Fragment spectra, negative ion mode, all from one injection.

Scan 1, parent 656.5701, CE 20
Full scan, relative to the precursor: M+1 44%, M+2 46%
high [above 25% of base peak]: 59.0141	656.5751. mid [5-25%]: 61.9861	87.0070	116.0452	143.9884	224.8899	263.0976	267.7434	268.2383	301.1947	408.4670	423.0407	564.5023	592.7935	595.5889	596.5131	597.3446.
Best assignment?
Unassigned. RT = 12.2 min

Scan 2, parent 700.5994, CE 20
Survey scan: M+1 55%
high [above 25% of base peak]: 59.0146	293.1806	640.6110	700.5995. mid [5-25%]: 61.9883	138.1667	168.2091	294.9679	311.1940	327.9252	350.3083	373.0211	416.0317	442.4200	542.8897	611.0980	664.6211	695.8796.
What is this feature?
Tentative formulas, best first: C41H83NO5P-, score 0.23. Mass differences fit HCl to 664.6211. RT = 12.4 min

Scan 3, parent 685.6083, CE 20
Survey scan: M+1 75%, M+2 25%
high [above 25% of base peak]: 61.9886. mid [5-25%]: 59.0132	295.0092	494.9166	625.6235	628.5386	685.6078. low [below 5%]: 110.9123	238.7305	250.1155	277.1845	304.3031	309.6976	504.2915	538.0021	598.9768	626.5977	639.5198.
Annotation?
Tentative formulas, best first: C40H81N2O6-, score 0.09. RT = 12.3 min

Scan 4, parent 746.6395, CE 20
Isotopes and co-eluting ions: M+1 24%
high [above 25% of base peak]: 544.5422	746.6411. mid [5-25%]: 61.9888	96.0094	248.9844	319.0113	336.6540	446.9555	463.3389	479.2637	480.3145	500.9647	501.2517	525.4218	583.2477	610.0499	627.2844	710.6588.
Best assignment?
Mass differences fit HCl to 710.6588. RT = 12.5 min

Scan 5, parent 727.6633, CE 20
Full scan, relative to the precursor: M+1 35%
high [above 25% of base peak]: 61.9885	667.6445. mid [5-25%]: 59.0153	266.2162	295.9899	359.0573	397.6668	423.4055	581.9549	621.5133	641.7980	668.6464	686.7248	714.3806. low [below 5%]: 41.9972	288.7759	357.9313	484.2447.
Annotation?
Mass differences fit C2H4O2 to 667.6445. RT = 12.4 min

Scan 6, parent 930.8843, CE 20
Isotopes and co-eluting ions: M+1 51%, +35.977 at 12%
high [above 25% of base peak]: 283.2635 [C18H35O2-]	646.6157 [C42H80NO3-]. mid [5-25%]: 90.9004	99.0224	118.9241	174.8397	215.0926 [C10H15O5-]	309.1781	470.8257	769.6933	798.6687	930.8829 [C60H116NO5- (precursor)]. low [below 5%]: 195.9626	240.8864	434.7716	666.0923	829.6932	840.6889.
What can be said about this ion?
Best ion formula, uncertain: C60H116NO5-. Estimated probability 0.66. RT = 12.2 min

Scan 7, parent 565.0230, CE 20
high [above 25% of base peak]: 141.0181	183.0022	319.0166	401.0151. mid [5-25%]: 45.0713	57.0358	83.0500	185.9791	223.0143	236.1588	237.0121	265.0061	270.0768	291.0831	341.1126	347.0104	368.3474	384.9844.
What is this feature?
No annotation. RT = 12.7 min

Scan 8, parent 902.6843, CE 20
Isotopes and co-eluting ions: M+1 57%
high [above 25% of base peak]: 61.9890	828.6470	902.6846 [C50H97NO10P- (precursor)]. mid [5-25%]: 59.0131 [C2H3O2-]	253.1418 [C14H21O4-]	278.0240	339.3256 [C22H43O2-]	632.4736	799.1229	829.6466. low [below 5%]: 42.9939	118.9695	328.9391	378.8724	418.9994	480.3125	499.3174 [C27H48O6P-]	842.7201.
Which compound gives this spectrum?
Best ion formula, uncertain: C50H97NO10P-. Estimated probability 0.59. RT = 12.3 min

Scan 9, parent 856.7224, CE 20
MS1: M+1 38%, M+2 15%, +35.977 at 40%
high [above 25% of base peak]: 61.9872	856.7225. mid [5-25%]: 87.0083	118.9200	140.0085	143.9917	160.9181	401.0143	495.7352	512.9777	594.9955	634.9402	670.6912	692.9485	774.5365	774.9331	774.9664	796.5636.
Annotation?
Not annotated. RT = 12.5 min

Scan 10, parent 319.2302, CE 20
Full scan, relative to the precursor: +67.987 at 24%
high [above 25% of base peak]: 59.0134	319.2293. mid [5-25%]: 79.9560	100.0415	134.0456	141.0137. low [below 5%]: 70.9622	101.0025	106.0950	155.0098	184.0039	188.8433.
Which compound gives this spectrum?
Tentative formulas, best first: C17H35O3S-, score 0.08. RT = 12.7 min

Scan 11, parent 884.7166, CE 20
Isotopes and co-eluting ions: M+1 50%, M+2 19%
high [above 25% of base peak]: 824.6961 [C49H94NO8- loss of C2H4O2]. mid [5-25%]: 89.0251 [C3H5O3-]	116.9719	205.1463	213.0739	398.9707	503.8236	644.5941 [C42H78NO3-]	695.4028	720.9598	825.7006	866.7006 [C51H96NO9- loss of H2O]. low [below 5%]: 428.4110 [C26H54NO3-]	473.9739	638.9575	639.6867 [C46H87-]	704.9763	825.4342.
What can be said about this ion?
Likely the lipid HexCer 43:1;O2 (C49H95NO8, [M+CH3COO]-). Estimated probability 0.85. RT = 12.3 min

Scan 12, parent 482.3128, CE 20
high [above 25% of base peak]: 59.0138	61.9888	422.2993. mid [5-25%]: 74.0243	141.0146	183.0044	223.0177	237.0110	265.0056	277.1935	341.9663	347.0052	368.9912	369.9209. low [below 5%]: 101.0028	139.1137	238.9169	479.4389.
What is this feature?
No annotation. RT = 12.6 min

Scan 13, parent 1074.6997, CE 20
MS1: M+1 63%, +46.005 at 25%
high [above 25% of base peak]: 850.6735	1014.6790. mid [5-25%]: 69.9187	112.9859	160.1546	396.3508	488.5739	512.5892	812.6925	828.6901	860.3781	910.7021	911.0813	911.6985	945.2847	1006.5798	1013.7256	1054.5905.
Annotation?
Mass differences fit C2H4O2 to 1014.6790. RT = 12.3 min

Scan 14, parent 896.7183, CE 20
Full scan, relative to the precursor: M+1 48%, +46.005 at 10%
high [above 25% of base peak]: 836.6984 [C50H94NO8- loss of C2H4O2]. mid [5-25%]: 85.0057	141.0140	249.1491 [C15H21O3-]	283.2635 [C18H35O2-]	836.6186	837.7010. low [below 5%]: 185.0853	220.2294	249.1162	336.1759	378.4465	460.3068	565.0204	575.8902	701.3537	753.2345	815.5693.
What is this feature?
Likely the lipid HexCer 44:2;O2 (C50H95NO8, [M+CH3COO]-). Estimated probability 0.74. RT = 12.2 min

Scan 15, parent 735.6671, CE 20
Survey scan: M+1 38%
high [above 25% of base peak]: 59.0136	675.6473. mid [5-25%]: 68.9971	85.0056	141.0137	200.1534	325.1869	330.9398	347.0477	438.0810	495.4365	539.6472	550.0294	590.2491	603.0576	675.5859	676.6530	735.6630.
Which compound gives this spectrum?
Mass differences fit C2H4O2 to 675.6473. RT = 12.5 min

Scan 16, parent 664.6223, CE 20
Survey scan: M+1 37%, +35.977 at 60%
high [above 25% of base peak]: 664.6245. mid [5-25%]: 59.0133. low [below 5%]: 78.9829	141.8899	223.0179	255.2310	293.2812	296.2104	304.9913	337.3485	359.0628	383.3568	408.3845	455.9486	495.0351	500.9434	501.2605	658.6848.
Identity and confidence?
Unassigned. RT = 12.3 min

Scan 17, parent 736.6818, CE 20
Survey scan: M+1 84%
high [above 25% of base peak]: 676.6610 [C44H86NO3- loss of C2H4O2]. mid [5-25%]: 59.0142 [C2H3O2-]	112.9859	144.1177	251.1991 [C16H27O2-]	490.2580	677.6638	736.6736 [C46H90NO5- (precursor)]. low [below 5%]: 212.7995	243.9491	277.2133	311.1301	408.9439	422.9334	490.9431	529.1802	572.9818	718.0618.
Identity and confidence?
Best ion formula, uncertain: C46H90NO5-. Likely class: Sphingolipids. Estimated probability 0.74. RT = 12.8 min

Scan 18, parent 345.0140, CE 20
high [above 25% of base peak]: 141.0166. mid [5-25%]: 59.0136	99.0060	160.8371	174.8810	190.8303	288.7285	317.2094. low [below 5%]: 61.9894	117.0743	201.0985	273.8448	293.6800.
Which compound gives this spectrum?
Reads as salt cluster ion (C8H13O9Na4-). Estimated probability 0.91. RT = 12.8 min

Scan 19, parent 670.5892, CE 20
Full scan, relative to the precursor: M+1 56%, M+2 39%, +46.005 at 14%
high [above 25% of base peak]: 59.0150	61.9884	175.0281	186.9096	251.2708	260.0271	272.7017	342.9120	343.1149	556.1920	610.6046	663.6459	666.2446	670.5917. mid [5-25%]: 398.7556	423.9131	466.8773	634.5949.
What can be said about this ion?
Unassigned. RT = 12.4 min

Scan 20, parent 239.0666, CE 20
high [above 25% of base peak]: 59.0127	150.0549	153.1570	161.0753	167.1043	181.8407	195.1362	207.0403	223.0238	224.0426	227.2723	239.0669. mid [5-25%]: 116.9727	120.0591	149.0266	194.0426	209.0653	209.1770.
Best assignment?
Mass differences fit CH4O to 207.0403. RT = 12.5 min

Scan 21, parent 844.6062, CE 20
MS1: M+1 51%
high [above 25% of base peak]: 757.5726 [C43H82O8P- loss of C3H5NO2]	844.6044 [C46H87NO10P- (precursor)]. mid [5-25%]: 152.9937 [C3H6O5P-]	196.9796	318.8395	367.9512	680.9414	762.9456. low [below 5%]: 44.9967 [CHO2-]	119.0338 [C4H7O4-]	281.2490 [C18H33O2-]	340.3287	378.8589	392.1560	489.3352 [C26H50O6P-]	790.2239	801.7443	808.6572.
What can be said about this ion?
Best ion formula, uncertain: C46H87NO10P-. Likely class: Glycerophospholipids. Estimated probability 0.82. RT = 12.2 min

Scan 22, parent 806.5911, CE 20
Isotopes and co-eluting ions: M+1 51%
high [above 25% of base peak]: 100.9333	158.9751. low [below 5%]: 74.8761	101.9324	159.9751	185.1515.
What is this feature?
Best ion formula, uncertain: C43H85NO10P-. Much of the strong signal is not assigned to this ion. RT = 12.2 min

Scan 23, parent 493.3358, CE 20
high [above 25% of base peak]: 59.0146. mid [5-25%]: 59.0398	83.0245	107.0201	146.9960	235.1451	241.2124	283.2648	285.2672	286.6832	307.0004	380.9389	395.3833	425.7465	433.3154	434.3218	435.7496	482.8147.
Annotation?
Unknown. RT = 12.5 min

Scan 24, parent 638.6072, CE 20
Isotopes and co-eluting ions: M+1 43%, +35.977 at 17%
high [above 25% of base peak]: 59.0136 [C2H3O2-]	638.6083 [C40H80NO4- (precursor)]. mid [5-25%]: 396.3447 [C24H46NO3-]	578.3979	578.5911 [C38H76NO2- loss of C2H4O2]. low [below 5%]: 113.0229	166.8552	185.1148	193.9586	236.8737	277.0541	298.9077	311.1676	317.0115	430.9754	525.0223	579.5910	580.2626.
What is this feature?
Best ion formula, uncertain: C40H80NO4-. Estimated probability 0.53. RT = 12.2 min

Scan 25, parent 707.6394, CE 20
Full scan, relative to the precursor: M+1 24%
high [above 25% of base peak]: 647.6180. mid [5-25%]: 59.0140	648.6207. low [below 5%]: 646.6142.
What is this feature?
Mass differences fit C2H4O2 to 647.6180. RT = 12.2 min

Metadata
Species named by the depositors: Mesocricetus auratus
Acquired on: Agilent 6545 QTOF
This injection: chromatography: Reversed phase; Agilent InfinityLab Poroshell 120 EC-C18 (100 x 3mm,2.7um); material: Brain
Project: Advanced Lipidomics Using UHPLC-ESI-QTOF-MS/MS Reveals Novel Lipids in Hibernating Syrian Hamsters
